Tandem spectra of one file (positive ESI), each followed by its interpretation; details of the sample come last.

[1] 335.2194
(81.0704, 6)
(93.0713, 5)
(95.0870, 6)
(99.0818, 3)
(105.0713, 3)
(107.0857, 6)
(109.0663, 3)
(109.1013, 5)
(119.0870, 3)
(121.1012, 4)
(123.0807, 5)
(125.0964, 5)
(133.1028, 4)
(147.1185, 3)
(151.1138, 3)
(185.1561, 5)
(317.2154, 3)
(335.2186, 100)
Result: Ion formula probably C18H32NaO4+. A better scan would help confirm this. Observed at 4.9 min.

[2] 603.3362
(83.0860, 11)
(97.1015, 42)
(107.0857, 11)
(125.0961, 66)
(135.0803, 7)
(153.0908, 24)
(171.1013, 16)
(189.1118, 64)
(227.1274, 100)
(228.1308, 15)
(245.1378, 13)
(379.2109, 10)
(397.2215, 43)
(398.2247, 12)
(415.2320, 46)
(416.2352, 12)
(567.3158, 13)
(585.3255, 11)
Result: Ion formula probably C30H51O12+. Observed at 4.9 min.
Peaks:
  m/z 585.3255 C30H49O11+ loss of H2O
  m/z 567.3158 C30H47O10+ loss of 2 H2O
  m/z 415.2320 C21H35O8+
  m/z 397.2215 C21H33O7+
  m/z 379.2109 C21H31O6+
  m/z 245.1378 C12H21O5+
  m/z 227.1274 C12H19O4+
  m/z 189.1118 C9H17O4+
  m/z 171.1013 C9H15O3+
  m/z 153.0908 C9H13O2+
  m/z 135.0803 C9H11O+
  m/z 107.0857 C8H11+
  m/z 97.1015 C7H13+
  m/z 83.0860 C6H11+

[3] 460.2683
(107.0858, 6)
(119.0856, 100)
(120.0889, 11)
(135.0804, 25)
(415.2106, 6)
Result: Ion formula probably C26H38NO6+. A better scan would help confirm this. Observed at 4.9 min.
Peaks:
  m/z 415.2106 C24H31O6+ loss of C2H7N
  m/z 135.0804 C9H11O+
  m/z 119.0856 C9H11+
  m/z 107.0858 C8H11+

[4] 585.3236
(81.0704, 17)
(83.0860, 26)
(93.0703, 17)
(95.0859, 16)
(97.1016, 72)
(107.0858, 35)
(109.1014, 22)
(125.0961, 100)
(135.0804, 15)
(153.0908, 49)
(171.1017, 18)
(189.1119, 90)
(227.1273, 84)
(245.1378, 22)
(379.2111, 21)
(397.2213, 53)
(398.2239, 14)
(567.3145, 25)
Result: Ion formula probably C30H49O11+. Observed at 4.9 min.
Peaks:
  m/z 567.3145 C30H47O10+ loss of H2O
  m/z 397.2213 C21H33O7+
  m/z 379.2111 C21H31O6+
  m/z 245.1378 C12H21O5+
  m/z 227.1273 C12H19O4+
  m/z 189.1119 C9H17O4+
  m/z 171.1017 C9H15O3+
  m/z 153.0908 C9H13O2+
  m/z 135.0804 C9H11O+
  m/z 109.1014 C8H13+
  m/z 107.0858 C8H11+
  m/z 97.1016 C7H13+
  m/z 95.0859 C7H11+
  m/z 93.0703 C7H9+
  m/z 83.0860 C6H11+
  m/z 81.0704 C6H9+

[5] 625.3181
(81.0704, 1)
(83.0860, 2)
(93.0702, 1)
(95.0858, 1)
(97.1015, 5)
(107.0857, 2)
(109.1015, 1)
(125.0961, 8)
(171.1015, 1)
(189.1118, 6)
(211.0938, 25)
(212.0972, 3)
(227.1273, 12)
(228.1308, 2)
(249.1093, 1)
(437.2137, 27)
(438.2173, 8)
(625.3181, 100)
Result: Ion formula probably C30H50NaO12+. Observed at 4.9 min.
Peaks:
  m/z 625.3181 precursor
  m/z 437.2137 C21H34NaO8+
  m/z 249.1093 C12H18NaO4+
  m/z 227.1273 C12H19O4+
  m/z 211.0938 C9H16NaO4+
  m/z 189.1118 C9H17O4+
  m/z 171.1015 C9H15O3+
  m/z 109.1015 C8H13+
  m/z 107.0857 C8H11+
  m/z 97.1015 C7H13+
  m/z 95.0858 C7H11+
  m/z 93.0702 C7H9+
  m/z 83.0860 C6H11+
  m/z 81.0704 C6H9+

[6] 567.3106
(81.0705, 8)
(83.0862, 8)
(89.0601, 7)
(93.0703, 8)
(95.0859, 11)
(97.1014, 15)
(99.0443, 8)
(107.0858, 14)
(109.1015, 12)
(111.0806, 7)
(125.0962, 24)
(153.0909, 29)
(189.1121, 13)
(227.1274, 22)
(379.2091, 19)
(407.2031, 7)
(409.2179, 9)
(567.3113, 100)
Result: Small ions: 111.0806 C7H11O+, 109.1015 C8H13+, 107.0858 C8H11+, 99.0443 C5H7O2+, 97.1014 C7H13+, 95.0859 C7H11+, 93.0703 C7H9+, 89.0601 C4H9O2+, 83.0862 C6H11+, 81.0705 C6H9+. Formula candidates: C25H47N2O12+ (score 0.23, explains 100%). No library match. Observed at 4.9 min.

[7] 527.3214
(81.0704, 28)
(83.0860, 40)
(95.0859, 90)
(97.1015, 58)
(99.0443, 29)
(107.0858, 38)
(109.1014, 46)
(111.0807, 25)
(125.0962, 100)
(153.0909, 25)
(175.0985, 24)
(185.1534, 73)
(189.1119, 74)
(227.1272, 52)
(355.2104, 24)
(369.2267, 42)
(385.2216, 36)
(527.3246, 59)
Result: Formula candidates: C28H47O9+ (score 0.90, explains 96%). If C28H47O9+: fragment formulas: 385.2216 C20H33O7+, 369.2267 C20H33O6+, 355.2104 C19H31O6+, 227.1272 C12H19O4+, 189.1119 C9H17O4+, 185.1534 C11H21O2+, 153.0909 C9H13O2+, 111.0807 C7H11O+, 109.1014 C8H13+, 107.0858 C8H11+, 99.0443 C5H7O2+, 97.1015 C7H13+, 95.0859 C7H11+, 83.0860 C6H11+, 81.0704 C6H9+. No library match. Observed at 4.9 min.

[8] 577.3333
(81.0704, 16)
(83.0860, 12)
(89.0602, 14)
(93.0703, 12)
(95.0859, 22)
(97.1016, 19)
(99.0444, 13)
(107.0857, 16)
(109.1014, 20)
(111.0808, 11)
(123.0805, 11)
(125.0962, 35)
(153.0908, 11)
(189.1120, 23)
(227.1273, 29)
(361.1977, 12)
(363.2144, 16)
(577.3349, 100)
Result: Ion formula probably C30H50NaO9+. This ion alone may not settle the call. Observed at 4.9 min.
Peaks:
  m/z 577.3349 precursor
  m/z 363.2144 C19H32NaO5+
  m/z 361.1977 C19H30NaO5+
  m/z 227.1273 C12H19O4+
  m/z 189.1120 C9H17O4+
  m/z 153.0908 C9H13O2+
  m/z 123.0805 C8H11O+
  m/z 111.0808 C7H11O+
  m/z 109.1014 C8H13+
  m/z 107.0857 C8H11+
  m/z 99.0444 C5H7O2+
  m/z 97.1016 C7H13+
  m/z 95.0859 C7H11+
  m/z 93.0703 C7H9+
  m/z 89.0602 C4H9O2+
  m/z 83.0860 C6H11+
  m/z 81.0704 C6H9+

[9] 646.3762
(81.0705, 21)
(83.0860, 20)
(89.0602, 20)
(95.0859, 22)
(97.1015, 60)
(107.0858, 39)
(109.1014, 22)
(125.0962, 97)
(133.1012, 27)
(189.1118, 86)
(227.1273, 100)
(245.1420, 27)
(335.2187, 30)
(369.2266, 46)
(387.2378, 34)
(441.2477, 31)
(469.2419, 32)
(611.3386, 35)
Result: Losses from the precursor: H2O + NH3 to 611.3386. Small ions: 133.1012 C10H13+, 109.1014 C8H13+, 107.0858 C8H11+, 97.1015 C7H13+, 95.0859 C7H11+, 89.0602 C4H9O2+, 83.0860 C6H11+, 81.0705 C6H9+. Formula candidates: C30H57NNaO12+ (score 0.23, explains 100%). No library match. Observed at 4.9 min.

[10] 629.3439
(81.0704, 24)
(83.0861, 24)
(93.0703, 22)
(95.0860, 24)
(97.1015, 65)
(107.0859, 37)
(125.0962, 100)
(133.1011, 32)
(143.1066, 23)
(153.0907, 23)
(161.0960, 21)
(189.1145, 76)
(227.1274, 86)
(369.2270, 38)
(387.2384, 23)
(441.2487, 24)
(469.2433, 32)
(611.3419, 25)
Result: Small ions: 143.1066 C8H15O2+, 133.1011 C10H13+, 107.0859 C8H11+, 97.1015 C7H13+, 95.0860 C7H11+, 93.0703 C7H9+, 83.0861 C6H11+, 81.0704 C6H9+. No formula scored well. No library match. Observed at 4.9 min.

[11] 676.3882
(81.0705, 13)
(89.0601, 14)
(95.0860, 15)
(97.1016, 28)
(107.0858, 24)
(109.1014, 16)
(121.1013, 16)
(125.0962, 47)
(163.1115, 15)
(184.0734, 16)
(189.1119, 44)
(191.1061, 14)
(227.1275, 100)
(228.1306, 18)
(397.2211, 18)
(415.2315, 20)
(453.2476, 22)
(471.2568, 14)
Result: Small ions: 121.1013 C9H13+, 109.1014 C8H13+, 107.0858 C8H11+, 97.1016 C7H13+, 95.0860 C7H11+, 89.0601 C4H9O2+, 81.0705 C6H9+. No formula scored well. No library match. Observed at 4.9 min.

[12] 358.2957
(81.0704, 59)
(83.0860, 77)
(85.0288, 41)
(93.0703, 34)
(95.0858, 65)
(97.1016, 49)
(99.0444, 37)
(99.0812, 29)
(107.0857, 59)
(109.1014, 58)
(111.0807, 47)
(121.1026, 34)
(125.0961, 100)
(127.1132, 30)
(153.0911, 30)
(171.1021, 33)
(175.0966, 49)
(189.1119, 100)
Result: Ion formula C20H40NO4+; adduct and structure open. Likely class: Fatty Acyls. A better scan would help confirm this. Observed at 4.9 min.
Peaks:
  m/z 189.1119 C9H17O4+
  m/z 175.0966 C8H15O4+
  m/z 171.1021 C9H15O3+
  m/z 153.0911 C9H13O2+
  m/z 111.0807 C7H11O+
  m/z 109.1014 C8H13+
  m/z 107.0857 C8H11+
  m/z 99.0812 C6H11O+
  m/z 99.0444 C5H7O2+
  m/z 97.1016 C7H13+
  m/z 95.0858 C7H11+
  m/z 93.0703 C7H9+
  m/z 85.0288 C4H5O2+
  m/z 83.0860 C6H11+
  m/z 81.0704 C6H9+

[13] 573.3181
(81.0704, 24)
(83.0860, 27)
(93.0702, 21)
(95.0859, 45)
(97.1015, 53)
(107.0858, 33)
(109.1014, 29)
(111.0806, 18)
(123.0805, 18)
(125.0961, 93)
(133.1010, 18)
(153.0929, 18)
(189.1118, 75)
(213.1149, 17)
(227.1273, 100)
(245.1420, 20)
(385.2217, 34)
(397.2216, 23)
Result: Small ions: 133.1010 C10H13+, 123.0805 C8H11O+, 111.0806 C7H11O+, 109.1014 C8H13+, 107.0858 C8H11+, 97.1015 C7H13+, 95.0859 C7H11+, 93.0702 C7H9+, 83.0860 C6H11+, 81.0704 C6H9+. No formula scored well. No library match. Observed at 4.9 min.

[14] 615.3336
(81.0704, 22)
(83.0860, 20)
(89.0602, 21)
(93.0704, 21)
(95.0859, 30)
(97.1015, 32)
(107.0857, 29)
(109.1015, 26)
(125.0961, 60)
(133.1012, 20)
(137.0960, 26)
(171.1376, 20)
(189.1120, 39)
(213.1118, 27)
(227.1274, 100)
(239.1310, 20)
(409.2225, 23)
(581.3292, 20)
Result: Ion formula probably C29H52NaO12+. This ion alone may not settle the call. Observed at 4.9 min.
Peaks:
  m/z 227.1274 C12H19O4+
  m/z 213.1118 C11H17O4+
  m/z 189.1120 C9H17O4+
  m/z 171.1376 C10H19O2+
  m/z 137.0960 C9H13O+
  m/z 133.1012 C10H13+
  m/z 109.1015 C8H13+
  m/z 107.0857 C8H11+
  m/z 97.1015 C7H13+
  m/z 95.0859 C7H11+
  m/z 93.0704 C7H9+
  m/z 89.0602 C4H9O2+
  m/z 83.0860 C6H11+
  m/z 81.0704 C6H9+

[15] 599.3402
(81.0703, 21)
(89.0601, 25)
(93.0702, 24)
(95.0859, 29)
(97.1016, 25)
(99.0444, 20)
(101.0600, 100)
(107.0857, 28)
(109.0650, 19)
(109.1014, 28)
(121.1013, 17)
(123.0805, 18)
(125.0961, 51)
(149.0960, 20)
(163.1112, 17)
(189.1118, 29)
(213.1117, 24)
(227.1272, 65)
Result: Small ions: 149.0960 C10H13O+, 123.0805 C8H11O+, 121.1013 C9H13+, 109.1014 C8H13+, 109.0650 C7H9O+, 107.0857 C8H11+, 101.0600 C5H9O2+, 99.0444 C5H7O2+, 97.1016 C7H13+, 95.0859 C7H11+, 93.0702 C7H9+, 89.0601 C4H9O2+, 81.0703 C6H9+. Formula candidates: C31H51O11+ (score 0.44, explains 100%). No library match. Observed at 4.9 min.

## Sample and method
Listed for the study as a whole: Homo sapiens, environmental samples
Acquired on: Orbitrap (Q-Exactive)
Study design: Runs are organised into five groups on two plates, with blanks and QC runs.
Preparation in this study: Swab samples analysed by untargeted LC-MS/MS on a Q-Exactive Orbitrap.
Material: swab
Repository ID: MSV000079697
